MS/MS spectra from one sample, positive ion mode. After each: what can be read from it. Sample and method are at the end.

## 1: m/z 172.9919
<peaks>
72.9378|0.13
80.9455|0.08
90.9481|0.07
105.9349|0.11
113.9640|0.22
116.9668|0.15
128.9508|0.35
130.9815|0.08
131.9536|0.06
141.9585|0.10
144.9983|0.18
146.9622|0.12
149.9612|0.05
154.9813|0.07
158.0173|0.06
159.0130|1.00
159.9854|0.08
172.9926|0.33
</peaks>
Likely inorganic or metal-containing ion. It comes off at 1373 s. Energy setting: 30.

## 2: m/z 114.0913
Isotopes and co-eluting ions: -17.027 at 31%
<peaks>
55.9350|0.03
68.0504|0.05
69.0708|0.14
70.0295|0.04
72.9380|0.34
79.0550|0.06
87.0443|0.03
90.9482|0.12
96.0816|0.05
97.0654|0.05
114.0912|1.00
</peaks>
Neutral losses: H2O to 96.0816, H2O + NH3 to 79.0550, CH3NO to 69.0708, C2H6O to 68.0504. Assigned ions: 97.0654 C6H9O+, 96.0816 C6H10N+, 79.0550 C6H7+, 70.0295 C3H4NO+, 69.0708 C5H9+, 68.0504 C4H6N+. C6H12NO+; most likely C6H11NO as [M+H]+. No structure assigned. It comes off at 1373 s. Energy setting: 30.

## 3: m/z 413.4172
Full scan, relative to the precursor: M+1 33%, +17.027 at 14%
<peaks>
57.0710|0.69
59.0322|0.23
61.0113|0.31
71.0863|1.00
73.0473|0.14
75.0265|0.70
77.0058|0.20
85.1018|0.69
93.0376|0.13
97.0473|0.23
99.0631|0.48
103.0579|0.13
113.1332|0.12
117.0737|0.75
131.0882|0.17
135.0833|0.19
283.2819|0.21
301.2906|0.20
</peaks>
Low-mass fragments fit 113.1332 C8H17+, 85.1018 C6H13+, 71.0863 C5H11+. It comes off at 1374 s. Energy setting: 30.

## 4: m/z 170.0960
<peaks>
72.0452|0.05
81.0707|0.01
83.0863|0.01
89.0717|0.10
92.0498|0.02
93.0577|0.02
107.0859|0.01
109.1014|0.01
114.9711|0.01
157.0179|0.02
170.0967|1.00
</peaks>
Neutral losses: C6H6 to 92.0498. Fragments: 92.0498 C6H6N+, 81.0707 C6H9+. Composition C12H12N+; not identified further. It comes off at 1374 s. Energy setting: 30.

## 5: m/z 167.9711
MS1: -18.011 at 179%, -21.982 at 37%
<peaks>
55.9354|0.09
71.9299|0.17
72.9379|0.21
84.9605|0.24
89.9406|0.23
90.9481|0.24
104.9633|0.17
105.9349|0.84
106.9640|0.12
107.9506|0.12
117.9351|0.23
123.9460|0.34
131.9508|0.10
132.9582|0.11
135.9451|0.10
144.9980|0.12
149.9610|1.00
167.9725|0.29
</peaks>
Likely inorganic or metal-containing ion. It comes off at 1374 s. Energy setting: 30.

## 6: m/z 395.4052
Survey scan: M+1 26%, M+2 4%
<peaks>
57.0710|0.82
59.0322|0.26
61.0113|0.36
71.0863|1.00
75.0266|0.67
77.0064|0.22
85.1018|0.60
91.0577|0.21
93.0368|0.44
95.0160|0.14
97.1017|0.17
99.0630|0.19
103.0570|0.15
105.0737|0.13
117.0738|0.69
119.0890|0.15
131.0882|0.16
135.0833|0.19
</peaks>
Low-mass fragments fit 97.1017 C7H13+, 85.1018 C6H13+, 71.0863 C5H11+. It comes off at 1374 s. Energy setting: 30.

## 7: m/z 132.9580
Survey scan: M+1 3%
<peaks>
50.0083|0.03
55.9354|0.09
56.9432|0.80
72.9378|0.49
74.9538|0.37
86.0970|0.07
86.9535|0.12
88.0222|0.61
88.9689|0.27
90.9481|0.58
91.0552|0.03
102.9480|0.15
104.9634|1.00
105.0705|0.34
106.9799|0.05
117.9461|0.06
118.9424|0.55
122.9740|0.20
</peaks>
Likely inorganic or metal-containing ion. It comes off at 1374 s. Energy setting: 30.

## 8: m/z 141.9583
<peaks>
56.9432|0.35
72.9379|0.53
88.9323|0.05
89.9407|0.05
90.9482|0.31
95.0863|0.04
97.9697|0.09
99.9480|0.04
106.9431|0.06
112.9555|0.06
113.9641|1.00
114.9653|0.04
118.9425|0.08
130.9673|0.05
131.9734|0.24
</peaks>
Likely inorganic or metal-containing ion. It comes off at 1374 s. Energy setting: 30.

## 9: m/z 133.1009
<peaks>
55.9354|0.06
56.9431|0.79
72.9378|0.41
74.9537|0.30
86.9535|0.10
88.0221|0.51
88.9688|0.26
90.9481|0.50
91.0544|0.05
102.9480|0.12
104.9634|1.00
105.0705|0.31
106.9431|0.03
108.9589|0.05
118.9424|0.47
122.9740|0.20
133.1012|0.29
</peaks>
Likely inorganic or metal-containing ion. It comes off at 1375 s. Energy setting: 30.

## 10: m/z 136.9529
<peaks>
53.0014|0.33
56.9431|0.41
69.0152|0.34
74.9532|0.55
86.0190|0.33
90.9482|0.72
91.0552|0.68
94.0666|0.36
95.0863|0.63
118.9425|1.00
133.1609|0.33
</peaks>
Likely iron adduct ion: FeCH5O4+. It comes off at 1375 s. Energy setting: 30.

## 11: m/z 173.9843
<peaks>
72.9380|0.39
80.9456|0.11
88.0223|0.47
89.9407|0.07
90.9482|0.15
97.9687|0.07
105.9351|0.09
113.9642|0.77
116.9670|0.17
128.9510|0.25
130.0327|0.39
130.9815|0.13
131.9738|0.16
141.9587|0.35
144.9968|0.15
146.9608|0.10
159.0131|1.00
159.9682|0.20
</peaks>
Likely inorganic or metal-containing ion. It comes off at 1375 s. Energy setting: 30.

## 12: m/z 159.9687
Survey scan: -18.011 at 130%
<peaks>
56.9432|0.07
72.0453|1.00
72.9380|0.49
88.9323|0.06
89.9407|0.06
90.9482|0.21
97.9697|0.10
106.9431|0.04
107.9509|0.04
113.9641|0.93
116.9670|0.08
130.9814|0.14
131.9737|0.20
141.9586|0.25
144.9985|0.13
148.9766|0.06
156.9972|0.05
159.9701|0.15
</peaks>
Likely inorganic or metal-containing ion. This scan alone may not settle the call. It comes off at 1375 s. Energy setting: 30.

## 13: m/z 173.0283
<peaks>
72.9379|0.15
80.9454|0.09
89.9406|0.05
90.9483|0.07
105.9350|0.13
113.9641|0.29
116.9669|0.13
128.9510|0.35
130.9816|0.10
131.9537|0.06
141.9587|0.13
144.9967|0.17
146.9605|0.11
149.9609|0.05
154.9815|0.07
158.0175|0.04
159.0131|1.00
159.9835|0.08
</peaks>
Likely inorganic or metal-containing ion. It comes off at 1375 s. Energy setting: 30.

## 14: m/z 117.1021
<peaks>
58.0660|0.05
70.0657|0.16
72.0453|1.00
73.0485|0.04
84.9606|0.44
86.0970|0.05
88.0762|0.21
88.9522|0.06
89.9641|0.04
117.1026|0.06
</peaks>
Neutral losses: C2H7N to 72.0453. C5H13N2O+; most likely C5H12N2O as [M+H]+. No structure assigned. The spectrum may be mixed. It comes off at 1375 s. Energy setting: 30.
Chance of each structure for C5H12N2O [M+H]+: Tetramethylurea, CN(C)C(=O)N(C)C 0.53 | 3-amino-N,N-dimethylpropanamide, CN(C)C(=O)CCN 0.03 | other 0.44

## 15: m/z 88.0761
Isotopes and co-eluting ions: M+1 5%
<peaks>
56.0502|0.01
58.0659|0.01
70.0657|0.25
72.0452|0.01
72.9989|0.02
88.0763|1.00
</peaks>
Neutral losses: H2O to 70.0657. Composition C4H10NO+; not identified further. It comes off at 1376 s. Energy setting: 30.
Chance of each structure: Diethanolamine, OCCNCCO as [M+H-H2O]+ 0.28 | 1,2-dimethylaziridin-2-ol, CN1CC1(C)O as [M+H]+ 0.05 | 2-(1-Aziridinyl)ethanol, OCCN1CC1 as [M+H]+ 0.04 | other 0.63

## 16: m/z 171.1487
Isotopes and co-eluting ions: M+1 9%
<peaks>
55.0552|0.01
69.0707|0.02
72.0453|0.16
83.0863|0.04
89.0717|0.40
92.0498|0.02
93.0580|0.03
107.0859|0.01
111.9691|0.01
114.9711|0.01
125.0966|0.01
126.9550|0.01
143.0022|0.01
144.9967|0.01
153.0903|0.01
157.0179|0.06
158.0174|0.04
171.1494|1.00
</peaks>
Peaks explained: 89.0717 C3H9N2O+, 72.0453 C3H6NO+. Tentatively 3-Cyclohexyl-1,1-dimethylurea, CN(C)C(=O)NC1CCCCC1 (C9H18N2O, [M+H]+). It comes off at 1376 s. Energy setting: 30.
Chance of each structure for C9H18N2O [M+H]+: 3-Cyclohexyl-1,1-dimethylurea, CN(C)C(=O)NC1CCCCC1 0.63 | other 0.37

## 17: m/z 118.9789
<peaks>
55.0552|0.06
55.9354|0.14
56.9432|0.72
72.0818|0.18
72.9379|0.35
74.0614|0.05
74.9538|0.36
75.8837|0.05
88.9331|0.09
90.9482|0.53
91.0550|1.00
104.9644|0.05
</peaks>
Likely inorganic or metal-containing ion. This scan alone may not settle the call. It comes off at 1376 s. Energy setting: 30.

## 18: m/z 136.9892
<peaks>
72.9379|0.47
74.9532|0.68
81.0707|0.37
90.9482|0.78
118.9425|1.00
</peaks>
Likely inorganic or metal-containing ion. It comes off at 1376 s. Energy setting: 30.

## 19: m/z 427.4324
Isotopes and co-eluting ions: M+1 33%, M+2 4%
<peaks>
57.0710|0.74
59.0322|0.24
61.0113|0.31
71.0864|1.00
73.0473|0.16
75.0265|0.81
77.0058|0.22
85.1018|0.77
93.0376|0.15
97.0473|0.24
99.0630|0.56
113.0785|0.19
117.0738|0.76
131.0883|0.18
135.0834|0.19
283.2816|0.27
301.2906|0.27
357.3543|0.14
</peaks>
Low-mass fragments fit 85.1018 C6H13+, 71.0864 C5H11+. It comes off at 1376 s. Energy setting: 30.

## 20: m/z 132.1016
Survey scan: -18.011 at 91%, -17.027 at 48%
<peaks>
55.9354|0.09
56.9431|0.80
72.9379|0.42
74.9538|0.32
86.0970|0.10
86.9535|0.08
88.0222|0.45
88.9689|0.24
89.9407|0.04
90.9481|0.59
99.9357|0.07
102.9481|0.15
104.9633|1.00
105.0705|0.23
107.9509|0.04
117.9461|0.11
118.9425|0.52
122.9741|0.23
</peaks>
Neutral losses: CH2O2 to 86.0970. Composition C6H14NO2+; not identified further. Some main peaks are unassigned, so the spectrum may be mixed. It comes off at 1377 s. Energy setting: 30.

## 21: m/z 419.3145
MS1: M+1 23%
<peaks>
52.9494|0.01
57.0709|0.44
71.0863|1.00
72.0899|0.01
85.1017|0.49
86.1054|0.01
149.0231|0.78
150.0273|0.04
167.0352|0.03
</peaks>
Low-mass fragments fit 85.1017 C6H13+, 71.0863 C5H11+. It comes off at 1377 s. Energy setting: 30.

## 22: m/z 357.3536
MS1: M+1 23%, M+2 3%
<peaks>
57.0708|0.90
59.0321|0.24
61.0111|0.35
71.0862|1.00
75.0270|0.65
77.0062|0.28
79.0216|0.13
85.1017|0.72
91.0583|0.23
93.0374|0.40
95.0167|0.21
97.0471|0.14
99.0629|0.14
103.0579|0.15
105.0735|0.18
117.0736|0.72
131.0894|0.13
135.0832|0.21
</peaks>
Low-mass fragments fit 85.1017 C6H13+, 71.0862 C5H11+. It comes off at 1377 s. Energy setting: 30.

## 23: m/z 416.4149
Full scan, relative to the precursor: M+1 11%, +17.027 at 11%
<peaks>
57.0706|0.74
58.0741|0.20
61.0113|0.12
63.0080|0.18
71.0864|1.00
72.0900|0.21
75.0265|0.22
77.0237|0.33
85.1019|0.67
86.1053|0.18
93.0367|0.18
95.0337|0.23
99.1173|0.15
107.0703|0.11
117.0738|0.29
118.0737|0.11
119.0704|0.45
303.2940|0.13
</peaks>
Low-mass fragments fit 119.0704 C5H11O3+, 85.1019 C6H13+, 77.0237 C2H5O3+, 71.0864 C5H11+, 57.0706 C4H9+. It comes off at 1377 s. Energy setting: 30.

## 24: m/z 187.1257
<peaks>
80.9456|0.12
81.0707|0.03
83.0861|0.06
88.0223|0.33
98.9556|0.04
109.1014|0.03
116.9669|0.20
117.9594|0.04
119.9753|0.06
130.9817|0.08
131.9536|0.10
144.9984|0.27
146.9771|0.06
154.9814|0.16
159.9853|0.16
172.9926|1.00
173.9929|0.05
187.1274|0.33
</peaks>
Peaks explained: 88.0223 C3H6NS+, 83.0861 C6H11+. C9H19N2S+; most likely C9H18N2S as [M+H]+. No structure assigned. Some main peaks are unassigned, so the spectrum may be mixed. The spectrum may be mixed. It comes off at 1377 s. Energy setting: 30.

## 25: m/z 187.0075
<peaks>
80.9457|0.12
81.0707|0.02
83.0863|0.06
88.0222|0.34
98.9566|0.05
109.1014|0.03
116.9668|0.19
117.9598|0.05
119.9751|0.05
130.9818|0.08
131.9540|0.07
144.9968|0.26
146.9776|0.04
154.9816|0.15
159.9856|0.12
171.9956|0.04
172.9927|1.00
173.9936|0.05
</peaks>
Neutral losses: CH4O to 154.9816, C2H2O to 144.9968. It comes off at 1378 s. Energy setting: 30.

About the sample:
Species: Homo sapiens
Acquired on: Agilent 6545 QTOF
Preparation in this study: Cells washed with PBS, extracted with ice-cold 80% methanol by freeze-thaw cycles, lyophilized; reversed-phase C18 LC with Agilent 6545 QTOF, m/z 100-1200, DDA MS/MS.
Extract: 80% methanol
Strain: MDA-MB-231
Material: breast cancer cells
Genotype: control (empty vector)
Run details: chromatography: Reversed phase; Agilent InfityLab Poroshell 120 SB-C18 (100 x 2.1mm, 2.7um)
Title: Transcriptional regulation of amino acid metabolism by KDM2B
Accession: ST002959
